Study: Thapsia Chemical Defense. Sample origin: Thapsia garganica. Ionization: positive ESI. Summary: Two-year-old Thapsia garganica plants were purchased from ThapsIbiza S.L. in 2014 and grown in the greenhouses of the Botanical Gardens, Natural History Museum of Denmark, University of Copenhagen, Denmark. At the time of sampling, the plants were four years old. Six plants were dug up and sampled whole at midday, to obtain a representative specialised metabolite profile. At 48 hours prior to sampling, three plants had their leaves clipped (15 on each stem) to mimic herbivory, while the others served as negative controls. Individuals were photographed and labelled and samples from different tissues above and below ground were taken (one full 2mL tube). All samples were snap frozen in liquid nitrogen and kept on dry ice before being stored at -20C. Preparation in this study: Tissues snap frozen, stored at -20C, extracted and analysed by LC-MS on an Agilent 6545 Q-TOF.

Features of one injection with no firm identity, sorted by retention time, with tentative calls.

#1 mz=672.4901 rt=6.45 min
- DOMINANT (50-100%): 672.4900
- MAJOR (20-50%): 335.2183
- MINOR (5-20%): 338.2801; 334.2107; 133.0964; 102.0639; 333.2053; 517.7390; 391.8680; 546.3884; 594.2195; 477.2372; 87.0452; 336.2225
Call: Ion formula probably C39H68NaO7+. The selected precursor is its M+1 isotope peak.

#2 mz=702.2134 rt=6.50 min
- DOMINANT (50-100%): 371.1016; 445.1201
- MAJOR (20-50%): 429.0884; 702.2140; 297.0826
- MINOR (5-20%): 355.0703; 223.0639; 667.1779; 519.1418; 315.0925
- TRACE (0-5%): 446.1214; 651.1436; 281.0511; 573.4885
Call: Reads as siloxane background ion. This scan alone may not settle the call. Confidence 0.93.

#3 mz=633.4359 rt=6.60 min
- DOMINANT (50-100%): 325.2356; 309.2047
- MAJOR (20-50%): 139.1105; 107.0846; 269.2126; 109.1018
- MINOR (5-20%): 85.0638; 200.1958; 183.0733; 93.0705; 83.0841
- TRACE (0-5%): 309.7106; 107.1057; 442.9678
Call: Ion formula probably C37H61O8+. Confidence 0.65.
Peak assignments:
- 325.2356 = C19H33O4+
- 309.2047 = C18H29O4+
- 139.1105 = C9H15O+
- 107.0846 = C8H11+
- 93.0705 = C7H9+
- 85.0638 = C5H9O+
